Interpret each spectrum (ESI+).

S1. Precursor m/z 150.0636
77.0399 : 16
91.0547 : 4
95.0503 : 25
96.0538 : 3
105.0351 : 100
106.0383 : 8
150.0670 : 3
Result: The ion is C9H9O2+. What was isolated is the M+1 isotope of that ion. Estimated probability 0.97. Observed at 2.7 min.

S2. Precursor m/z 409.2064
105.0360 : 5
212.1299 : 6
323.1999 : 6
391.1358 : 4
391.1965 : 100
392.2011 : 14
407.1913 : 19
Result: Mass differences fit H2O to 391.1965. Ranked ion formulas (unconfirmed): C25H30ClN2O+ (score 0.67, explains 92%). The first would be C25H29ClN2O as [M+H]+. Observed at 2.7 min.

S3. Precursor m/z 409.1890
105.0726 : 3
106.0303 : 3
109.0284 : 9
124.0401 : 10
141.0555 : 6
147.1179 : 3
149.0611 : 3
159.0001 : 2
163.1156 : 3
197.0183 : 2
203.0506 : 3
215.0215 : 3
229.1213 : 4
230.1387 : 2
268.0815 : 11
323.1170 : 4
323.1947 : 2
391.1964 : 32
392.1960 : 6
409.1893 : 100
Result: Ion formula probably C19H30NaO8+. This scan alone may not settle the call. Observed at 2.7 min.

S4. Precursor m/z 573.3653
86.0975 : 20 C5H12N+
130.0510 : 17 C5H8NO3+
147.0772 : 70 C5H11N2O3+
148.0808 : 4
170.0462 : 8
173.1297 : 8 C8H17N2O2+
199.1818 : 85 C11H23N2O+
200.1849 : 11
201.1247 : 16 C9H17N2O3+
227.1768 : 80 C12H23N2O2+
228.1798 : 12
230.1153 : 10 C9H16N3O4+
231.0992 : 12
248.1259 : 100 C9H18N3O5+
249.1282 : 11
326.2458 : 14 C17H32N3O3+
329.1837 : 12 C14H25N4O5+
337.1070 : 6
347.1957 : 17 C14H27N4O6+
365.1400 : 8 C11H21N6O8+
427.2946 : 11 C21H39N4O5+
573.3647 : 6 C26H49N6O8+ (precursor)
Result: [M+H]+ of C26H48N6O8; a weak lead is CCC(C)C(NC(=O)C(N)CC(C)C)C(=O)NC(C(=O)NC(C(=O)NC(CCC(N)=O)C(=O)O)C(C)O)C(C)C or something close to it. Estimated probability 0.52. Observed at 2.8 min.
Chance of each structure for C26H48N6O8 [M+H]+: CCC(C)C(NC(=O)C(N)CC(C)C)C(=O)NC(C(=O)NC(C(=O)NC(CCC(N)=O)C(=O)O)C(C)O)C(C)C 25% | other 75%

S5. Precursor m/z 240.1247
95.0510 : 3
99.0445 : 5 C5H7O2+
105.0347 : 5 C7H5O+
107.0858 : 2
109.0665 : 5 C7H9O+
111.0320 : 11
123.0826 : 2
126.0556 : 100 C6H8NO2+
127.0604 : 3
137.0940 : 2
147.0827 : 2
147.1190 : 2
149.0978 : 5 C10H13O+
163.0766 : 3
163.1140 : 2
197.0129 : 2
215.0660 : 2
240.1261 : 27 C12H18NO4+ (precursor)
Result: Likely formula C12H17NO4 ([M+H]+, ion C12H18NO4+). Estimated probability 0.73. Observed at 2.8 min.

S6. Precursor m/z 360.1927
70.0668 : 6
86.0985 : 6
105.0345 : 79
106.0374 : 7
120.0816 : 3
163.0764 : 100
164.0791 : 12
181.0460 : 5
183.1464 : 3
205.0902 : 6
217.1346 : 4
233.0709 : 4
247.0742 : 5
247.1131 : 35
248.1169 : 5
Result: By mass alone: 86.0985 C5H12N+, 70.0668 C4H8N+. Ranked ion formulas (unconfirmed): C19H26N3O4+ (score 0.40, explains 87%). Observed at 2.8 min.

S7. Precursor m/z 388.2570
87.0459 : 4
89.0608 : 100 C4H9O2+ (piece *CCOCCO)
90.0637 : 6
107.0699 : 3
109.0635 : 1
131.0700 : 2
133.0866 : 87 C6H13O3+ (piece *CCOCCOCCO)
134.0898 : 5
165.0565 : 2
167.0681 : 2
177.1136 : 33 C8H17O4+ (piece *CCOCCOCCOCCO)
193.0822 : 1
215.0228 : 2
221.1335 : 2
239.1501 : 2
283.1772 : 3
285.0755 : 1
327.1980 : 2
371.2318 : 13 C16H35O9+
372.2337 : 2
Result: Likely Octaethylene glycol, OCCOCCOCCOCCOCCOCCOCCOCCO (C16H34O9, [M+NH4]+). Estimated probability 0.89. Observed at 2.8 min.
Chance of each structure for C16H34O9 [M+NH4]+: Octaethylene glycol, OCCOCCOCCOCCOCCOCCOCCOCCO 89% | other 11%

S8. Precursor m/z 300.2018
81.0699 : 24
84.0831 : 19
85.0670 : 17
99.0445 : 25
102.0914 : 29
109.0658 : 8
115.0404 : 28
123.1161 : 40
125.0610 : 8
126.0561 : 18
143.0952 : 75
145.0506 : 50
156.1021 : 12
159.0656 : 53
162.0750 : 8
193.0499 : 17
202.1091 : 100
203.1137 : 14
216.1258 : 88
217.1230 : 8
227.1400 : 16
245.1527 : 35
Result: By mass alone: 85.0670 C5H9O+. Observed at 2.9 min.

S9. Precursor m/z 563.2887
161.0933 : 9 C6H13N2O3+
173.1284 : 54 C8H17N2O2+
174.1364 : 11 C6H16N5O+
175.0912 : 21 C7H15N2OS+
201.1261 : 69
203.0866 : 24
230.1428 : 9
251.0831 : 8
251.1264 : 52
253.1445 : 9
272.1626 : 60
273.1648 : 9
281.1388 : 17
283.1566 : 17
307.1178 : 14
321.1303 : 9 C12H21N2O8+
323.1498 : 21
337.1087 : 100
338.1090 : 15
365.1393 : 13
477.2763 : 13
507.2850 : 10 C22H43N4O7S+
Result: Likely formula C23H42N6O8S ([M+H]+, ion C23H43N6O8S+). Class: Polypeptides. This scan alone may not settle the call. Estimated probability 0.91. Observed at 2.9 min.

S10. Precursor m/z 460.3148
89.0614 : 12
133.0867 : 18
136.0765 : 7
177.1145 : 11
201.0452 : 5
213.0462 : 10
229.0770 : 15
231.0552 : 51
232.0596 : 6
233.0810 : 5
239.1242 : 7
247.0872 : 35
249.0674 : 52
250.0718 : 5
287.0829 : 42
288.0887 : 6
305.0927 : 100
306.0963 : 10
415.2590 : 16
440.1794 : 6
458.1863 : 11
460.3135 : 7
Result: Ion formula probably C20H46NO10+. This scan alone may not settle the call. Much of the strong signal is not assigned to this ion. Observed at 3.0 min.

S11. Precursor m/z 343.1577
99.0430 : 2
105.0344 : 100 C7H5O+
105.0692 : 2
106.0382 : 5
119.0855 : 3
123.0444 : 4
149.0637 : 3
149.1008 : 2
151.0736 : 2
153.0918 : 2
163.0771 : 90 C10H11O2+
164.0812 : 10
165.0782 : 2
181.0510 : 12 C9H9O4+
191.1074 : 2
199.0620 : 2
231.0556 : 7
249.0662 : 9
251.1418 : 2
323.1878 : 3
341.1625 : 7
341.1959 : 10
Result: [M+H]+ of C20H22O5; best candidate, uncertain: Di(propylene glycol) dibenzoate, CC(COCC(C)OC(=O)c1ccccc1)OC(=O)c1ccccc1. Class: Benzene and substituted derivatives. Estimated probability 0.58. Observed at 3.0 min.
Chance of each structure for C20H22O5 [M+H]+: Di(propylene glycol) dibenzoate, CC(COCC(C)OC(=O)c1ccccc1)OC(=O)c1ccccc1 58% | 2-(2-benzoyloxypropoxy)propyl benzoate, CC(COC(=O)c1ccccc1)OCC(C)OC(=O)c1ccccc1 11% | 3-(3-benzoyloxypropoxy)propyl benzoate, O=C(OCCCOCCCOC(=O)c1ccccc1)c1ccccc1 10% | 2-(1-benzoyloxypropan-2-yloxy)propyl benzoate, CC(COC(=O)c1ccccc1)OC(C)COC(=O)c1ccccc1 9% | other 12%

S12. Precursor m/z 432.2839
70.0653 : 3
86.0969 : 4
87.0448 : 5 C4H7O2+
89.0605 : 81 C4H9O2+ (piece *CCOCCO)
90.0646 : 5
105.0359 : 4
133.0870 : 100 C6H13O3+ (piece *CCOCCOCCO)
134.0897 : 7
157.1362 : 5
177.1135 : 29 C8H17O4+ (piece *CCOCCOCCOCCO)
213.0463 : 5
221.1402 : 5 C10H21O5+ (piece *CCOCCOCCOCCOCCO)
231.0212 : 3
231.0547 : 13
232.0557 : 3
247.1137 : 29
248.1158 : 4
249.0656 : 15
305.0986 : 4
327.2007 : 3
371.2320 : 3
415.2603 : 10
Result: Likely Nonaethylene glycol, OCCOCCOCCOCCOCCOCCOCCOCCOCCO (C18H38O10, [M+NH4]+). Class: Organooxygen compounds. Estimated probability 0.83. Observed at 3.0 min.
Chance of each structure for C18H38O10 [M+NH4]+: Nonaethylene glycol, OCCOCCOCCOCCOCCOCCOCCOCCOCCO 83% | other 17%

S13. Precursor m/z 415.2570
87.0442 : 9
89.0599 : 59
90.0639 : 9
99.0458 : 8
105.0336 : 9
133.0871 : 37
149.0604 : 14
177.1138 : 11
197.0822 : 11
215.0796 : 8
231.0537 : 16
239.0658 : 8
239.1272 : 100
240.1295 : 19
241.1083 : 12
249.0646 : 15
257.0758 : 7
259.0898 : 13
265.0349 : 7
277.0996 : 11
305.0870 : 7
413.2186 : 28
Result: The ion is C18H39O10+. This scan alone may not settle the call. Much of the strong signal is not assigned to this ion. Observed at 3.0 min.

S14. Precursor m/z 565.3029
86.0975 : 11 C5H12N+
136.0767 : 8 C8H10NO+
143.1164 : 7
157.0976 : 8 C7H13N2O2+
167.0723 : 15 C9H11O3+
182.0835 : 12 C9H12NO3+
217.0874 : 8
237.0888 : 9
249.0740 : 25
251.1262 : 22
253.1406 : 18
262.0735 : 14
270.1839 : 10
279.1036 : 21
286.1433 : 7
296.1243 : 23
297.1111 : 7
337.1082 : 100
338.1103 : 22
365.1398 : 14
527.1627 : 10
563.1928 : 7
Result: Likely formula C26H40N6O8 ([M+H]+, ion C26H41N6O8+). Class: Polypeptides. This scan alone may not settle the call. Estimated probability 0.90. Observed at 3.0 min.
Chance of each structure for C26H40N6O8 [M+H]+: CC(C)CC(NC(=O)CNC(=O)C(N)C(C)C)C(=O)NC(CC(N)=O)C(=O)NC(Cc1ccc(O)cc1)C(=O)O (in silico) 11% | other 89%

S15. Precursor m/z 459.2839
87.0442 : 7 C4H7O2+
89.0607 : 81 C4H9O2+ (piece *CCOCCO)
90.0649 : 4
107.0709 : 5 C4H11O3+ (piece *OCCOCCO)
133.0870 : 100 C6H13O3+ (piece *CCOCCOCCO)
134.0890 : 9
149.0612 : 3
177.1149 : 15 C8H17O4+ (piece *CCOCCOCCOCCO)
181.0486 : 3
233.0768 : 6
249.1121 : 4
Result: Likely decaethylene glycol, OCCOCCOCCOCCOCCOCCOCCOCCOCCOCCO (C20H42O11, [M+H]+). Estimated probability 0.87. Observed at 3.1 min.
Chance of each structure for C20H42O11 [M+H]+: decaethylene glycol, OCCOCCOCCOCCOCCOCCOCCOCCOCCOCCO 87% | other 13%

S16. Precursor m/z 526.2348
130.0671 : 8 C9H8N+
151.0405 : 19 C8H7O3+
159.0925 : 100 C10H11N2+
160.0963 : 7
181.0489 : 16
187.0865 : 6 C11H11N2O+
215.0242 : 7
238.0975 : 6 C14H12N3O+
255.0948 : 6
265.1028 : 9
265.1403 : 13 C10H21N2O6+
267.1574 : 37
268.1655 : 6
281.1381 : 92
282.1393 : 13
283.1507 : 25
284.1576 : 6 C8H22N5O6+
337.1036 : 10 C15H17N2O7+
338.1141 : 6
351.1347 : 17
368.1658 : 6
523.2870 : 6
Result: Likely formula C26H31N5O7 ([M+H]+, ion C26H32N5O7+). Estimated probability 0.75. Observed at 3.2 min.

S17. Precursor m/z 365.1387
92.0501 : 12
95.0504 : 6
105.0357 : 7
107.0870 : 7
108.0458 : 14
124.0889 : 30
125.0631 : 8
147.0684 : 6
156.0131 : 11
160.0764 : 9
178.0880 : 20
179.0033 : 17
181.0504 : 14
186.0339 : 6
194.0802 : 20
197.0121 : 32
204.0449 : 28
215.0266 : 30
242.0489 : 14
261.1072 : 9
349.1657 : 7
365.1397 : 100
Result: Ion formula probably C20H22NaO5+. This scan alone may not settle the call. Much of the strong signal is not assigned to this ion. Observed at 3.2 min.

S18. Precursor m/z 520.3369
87.0446 : 5 C4H7O2+
89.0607 : 71 C4H9O2+ (piece *CCOCCO)
90.0647 : 2
107.0709 : 3
131.0692 : 3
133.0868 : 100 C6H13O3+ (piece *CCOCCOCCO)
134.0903 : 9
175.0975 : 3
177.1137 : 40 C8H17O4+ (piece *CCOCCOCCOCCO)
178.1163 : 2
221.1396 : 5 C10H21O5+ (piece *CCOCCOCCOCCOCCO)
265.1125 : 2
265.1615 : 3
267.1603 : 2
281.1370 : 2
291.1229 : 4
337.1061 : 8
459.2826 : 2
503.3123 : 17 C22H47O12+
504.3152 : 4
517.2274 : 2
520.3392 : 3 C22H50NO12+ (precursor)
Result: Likely undecaethylene glycol, OCCOCCOCCOCCOCCOCCOCCOCCOCCOCCOCCO (C22H46O12, [M+NH4]+). Class: Organooxygen compounds. Estimated probability 0.84. Observed at 3.2 min.
Chance of each structure for C22H46O12 [M+NH4]+: undecaethylene glycol, OCCOCCOCCOCCOCCOCCOCCOCCOCCOCCOCCO 84% | other 16%

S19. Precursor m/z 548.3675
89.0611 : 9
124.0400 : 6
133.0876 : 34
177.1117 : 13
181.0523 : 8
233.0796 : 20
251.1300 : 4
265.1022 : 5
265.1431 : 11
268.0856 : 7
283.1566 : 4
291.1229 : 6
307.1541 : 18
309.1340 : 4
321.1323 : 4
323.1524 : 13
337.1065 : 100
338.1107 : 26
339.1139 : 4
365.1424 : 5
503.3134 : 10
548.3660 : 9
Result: The ion is C24H54NO12+. This scan alone may not settle the call. Much of the strong signal is not assigned to this ion. Observed at 3.2 min.

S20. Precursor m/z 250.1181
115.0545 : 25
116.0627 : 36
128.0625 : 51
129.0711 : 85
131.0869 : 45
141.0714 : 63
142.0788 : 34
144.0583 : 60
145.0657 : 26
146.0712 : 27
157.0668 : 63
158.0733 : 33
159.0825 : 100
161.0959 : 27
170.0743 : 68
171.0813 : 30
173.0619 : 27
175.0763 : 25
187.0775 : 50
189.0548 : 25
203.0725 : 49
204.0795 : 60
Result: Ion formula probably C14H17O4+. What was isolated is the M+1 isotope of that ion. Estimated probability 0.87. Observed at 3.3 min.

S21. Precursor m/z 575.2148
147.0778 : 6 C8H12NaO+
167.0724 : 4 C9H11O3+
181.0514 : 4 C9H9O4+
199.1812 : 7
227.1777 : 6
230.1146 : 3
233.0831 : 3 C13H13O4+
248.1273 : 9
249.1147 : 16 C14H17O4+
250.1167 : 9
251.1223 : 3
261.1124 : 5
265.1443 : 4
329.1826 : 2 C13H29O9+
337.1084 : 12
338.1093 : 2
347.1945 : 2
365.1406 : 8
443.1708 : 3
495.1595 : 5
572.3337 : 4
575.2145 : 100 C27H36NaO12+ (precursor)
Result: [M+Na]+ of C27H36O12; probably Lyoniside, COc1cc(C2c3c(cc(OC)c(O)c3OC)CC(CO)C2COC2OCC(O)C(O)C2O)cc(OC)c1O or a near isomer. This scan alone may not settle the call. Estimated probability 0.82. Observed at 3.3 min.
Chance of each structure for C27H36O12 [M+Na]+: Lyoniside, COc1cc(C2c3c(cc(OC)c(O)c3OC)CC(CO)C2COC2OCC(O)C(O)C2O)cc(OC)c1O 35% | other 65%

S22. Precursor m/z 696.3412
143.1198 : 15 C7H15N2O+
159.0928 : 100 C10H11N2+
160.0966 : 12
171.1143 : 40 C8H15N2O2+
228.1363 : 28 C10H18N3O3+
260.1413 : 21
284.1664 : 13
288.1373 : 23
301.1897 : 13
311.1738 : 28
327.1489 : 20
329.1848 : 42
351.1370 : 69
352.1424 : 18
368.1637 : 61
369.1677 : 16
469.2597 : 17
487.2711 : 27
497.2548 : 27
515.2656 : 18
678.3278 : 12 C34H44N7O8+
696.3415 : 41 C34H46N7O9+ (precursor)
Result: [M+H]+ of C34H45N7O9; a weak lead is CC(NC(=O)C(N)C(C)C)C(=O)NCC(=O)NC(C(=O)NC(Cc1c[nH]c2ccccc12)C(=O)NC(Cc1ccc(O)cc1)C(=O)O)C(C)O or something close to it. Estimated probability 0.52. Observed at 3.3 min.
Chance of each structure for C34H45N7O9 [M+H]+: CC(NC(=O)C(N)C(C)C)C(=O)NCC(=O)NC(C(=O)NC(Cc1c[nH]c2ccccc12)C(=O)NC(Cc1ccc(O)cc1)C(=O)O)C(C)O 41% | other 59%

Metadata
Organism or sample type: Homo sapiens
Mass spectrometer: maXis
Preparation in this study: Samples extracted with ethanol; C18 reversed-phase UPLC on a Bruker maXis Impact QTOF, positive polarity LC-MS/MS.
This injection: material: oral cavity swab; method: C18 RP-UPLC maXis Impact positive mode; clinical group: healthy late preterm infant
Keywords: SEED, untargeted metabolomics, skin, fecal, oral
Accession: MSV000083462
